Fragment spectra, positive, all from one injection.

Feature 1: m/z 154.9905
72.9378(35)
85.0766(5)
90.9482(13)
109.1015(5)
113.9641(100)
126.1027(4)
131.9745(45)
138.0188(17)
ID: Reads as inorganic or metal-containing ion. It comes off at 12.8 min.

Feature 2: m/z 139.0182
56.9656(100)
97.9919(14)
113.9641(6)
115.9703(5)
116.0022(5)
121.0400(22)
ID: Likely calcium adduct ion: CaC4H7N2O+. It comes off at 12.8 min.

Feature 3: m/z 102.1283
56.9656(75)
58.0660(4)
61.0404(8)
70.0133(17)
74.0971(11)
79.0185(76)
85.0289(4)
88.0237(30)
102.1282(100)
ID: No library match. No formula scored well. Neutral losses: C2H4 to 74.0971. It comes off at 12.7 min.

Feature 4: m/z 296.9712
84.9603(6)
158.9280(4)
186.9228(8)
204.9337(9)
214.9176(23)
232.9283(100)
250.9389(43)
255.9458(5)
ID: Reads as inorganic or metal-containing ion. It comes off at 12.9 min.

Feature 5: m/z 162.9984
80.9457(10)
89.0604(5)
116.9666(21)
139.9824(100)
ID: Reads as inorganic or metal-containing ion. It comes off at 12.9 min.

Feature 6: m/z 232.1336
82.0657(71) "C5H8N+"
83.0498(63) "C5H7O+"
100.0763(27) "C5H10NO+"
105.0703(63) "C8H9+"
115.0546(30) "C9H7+"
116.0580(39)
130.0736(9)
133.0650(52) "C9H9O+"
149.9529(9)
150.0915(100) "C9H12NO+"
154.0735(19)
156.0886(16)
167.9635(9)
167.9769(5)
182.0683(14)
186.0997(33)
188.1154(9)
200.0787(10)
214.0943(14)
232.1334(26) "C14H18NO2+ precursor"
ID: Likely formula C14H17NO2 ([M+H]+, ion C14H18NO2+). It comes off at 12.9 min.

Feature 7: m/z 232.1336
82.0658(61) "C5H8N+"
83.0498(63) "C5H7O+"
100.0762(22) "C5H10NO+"
105.0704(64) "C8H9+"
115.0548(9) "C9H7+"
116.0580(19)
133.0650(54) "C9H9O+"
150.0915(100) "C9H12NO+"
154.0737(6)
156.0891(6)
182.0682(7)
186.0996(13)
200.0788(4)
214.0946(5)
232.1333(20) "C14H18NO2+ precursor"
ID: Likely formula C14H17NO2 ([M+H]+, ion C14H18NO2+). It comes off at 12.8 min.

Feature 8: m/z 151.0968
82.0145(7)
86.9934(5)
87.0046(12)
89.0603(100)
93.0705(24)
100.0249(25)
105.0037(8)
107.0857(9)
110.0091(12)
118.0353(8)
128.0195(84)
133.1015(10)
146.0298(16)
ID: Likely Triethylene glycol, OCCOCCOCCO (C6H14O4, [M+H]+). Much of the strong signal is not assigned to this ion. It comes off at 12.8 min.

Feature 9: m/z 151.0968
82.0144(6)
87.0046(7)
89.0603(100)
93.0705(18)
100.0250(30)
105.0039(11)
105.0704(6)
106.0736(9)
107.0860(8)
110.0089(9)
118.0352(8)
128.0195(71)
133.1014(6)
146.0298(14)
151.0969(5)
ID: Likely Triethylene glycol, OCCOCCOCCO (C6H14O4, [M+H]+). Much of the strong signal is not assigned to this ion. It comes off at 12.7 min.

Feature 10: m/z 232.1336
82.0658(50) "C5H8N+"
83.0498(65) "C5H7O+"
100.0762(24) "C5H10NO+"
105.0704(64) "C8H9+"
133.0651(52) "C9H9O+"
150.0916(100) "C9H12NO+"
232.1335(16) "C14H18NO2+ precursor"
ID: Likely formula C14H17NO2 ([M+H]+, ion C14H18NO2+). It comes off at 12.7 min.

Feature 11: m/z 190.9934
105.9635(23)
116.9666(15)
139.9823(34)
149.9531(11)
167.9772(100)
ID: Reads as inorganic or metal-containing ion. It comes off at 12.9 min.

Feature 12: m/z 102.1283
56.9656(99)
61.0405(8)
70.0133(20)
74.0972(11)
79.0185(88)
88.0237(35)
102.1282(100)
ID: Tentative composition C6H16N+. This spectrum alone may not be enough to confirm it. Much of the strong signal is not assigned to this ion. It comes off at 12.8 min.

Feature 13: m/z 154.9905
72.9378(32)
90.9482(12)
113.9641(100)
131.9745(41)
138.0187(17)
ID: Reads as inorganic or metal-containing ion. It comes off at 12.9 min.

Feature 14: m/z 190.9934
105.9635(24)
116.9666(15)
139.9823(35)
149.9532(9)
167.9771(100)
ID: Reads as inorganic or metal-containing ion. It comes off at 12.8 min.

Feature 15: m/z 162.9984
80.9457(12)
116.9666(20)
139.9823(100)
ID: Reads as inorganic or metal-containing ion. It comes off at 12.7 min.

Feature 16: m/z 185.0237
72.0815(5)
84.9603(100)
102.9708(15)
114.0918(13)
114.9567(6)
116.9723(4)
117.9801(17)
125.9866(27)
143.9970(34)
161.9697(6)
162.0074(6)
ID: Reads as inorganic or metal-containing ion. It comes off at 12.8 min.

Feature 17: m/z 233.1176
82.0658(26)
83.0498(34) "C5H7O+"
83.0691(16)
84.0531(18)
91.0548(28) "C7H7+"
100.0763(10)
101.0794(6)
105.0704(26) "C8H9+"
106.0737(29)
117.0703(83) "C9H9+"
129.0701(9) "C10H9+"
133.0650(17) "C9H9O+"
134.0684(29)
150.0916(30)
151.0950(52)
155.0857(25) "C12H11+"
159.0805(7) "C11H11O+"
183.0808(10) "C13H11O+"
187.1120(100) "C13H15O+"
201.0919(5) "C13H13O2+"
215.1070(19) "C14H15O2+"
233.1171(42) "C14H17O3+ precursor"
ID: [M+H]+ of C14H16O3; probably Dihydrokavain, COC1=CC(=O)OC(CCc2ccccc2)C1 or a near isomer. It comes off at 12.7 min.
Ranked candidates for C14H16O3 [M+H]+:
Dihydrokavain, COC1=CC(=O)OC(CCc2ccccc2)C1 (45%)
not listed (55%)

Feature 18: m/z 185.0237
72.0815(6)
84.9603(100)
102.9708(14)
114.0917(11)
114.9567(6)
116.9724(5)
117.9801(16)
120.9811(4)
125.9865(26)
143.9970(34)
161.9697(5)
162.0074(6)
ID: Reads as inorganic or metal-containing ion. It comes off at 12.9 min.

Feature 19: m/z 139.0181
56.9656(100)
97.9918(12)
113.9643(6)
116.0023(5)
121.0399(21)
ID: Likely calcium adduct ion: CaC4H7N2O+. It comes off at 12.9 min.

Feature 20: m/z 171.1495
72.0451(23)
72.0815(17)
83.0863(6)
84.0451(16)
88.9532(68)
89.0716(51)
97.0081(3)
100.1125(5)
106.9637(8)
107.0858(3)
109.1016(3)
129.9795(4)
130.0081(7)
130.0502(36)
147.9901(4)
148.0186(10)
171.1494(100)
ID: The ion is C9H19N2O+. It comes off at 12.8 min.

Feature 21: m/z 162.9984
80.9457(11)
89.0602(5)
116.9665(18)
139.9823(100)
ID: Reads as inorganic or metal-containing ion. It comes off at 12.8 min.

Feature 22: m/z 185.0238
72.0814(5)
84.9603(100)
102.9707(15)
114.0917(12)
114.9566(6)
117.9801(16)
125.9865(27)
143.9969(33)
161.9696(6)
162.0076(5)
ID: Reads as inorganic or metal-containing ion. It comes off at 12.9 min.

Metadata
Source: Piper methysticum
Acquired on: Q Exactive
Material: leaf
Strain: Issa
Project: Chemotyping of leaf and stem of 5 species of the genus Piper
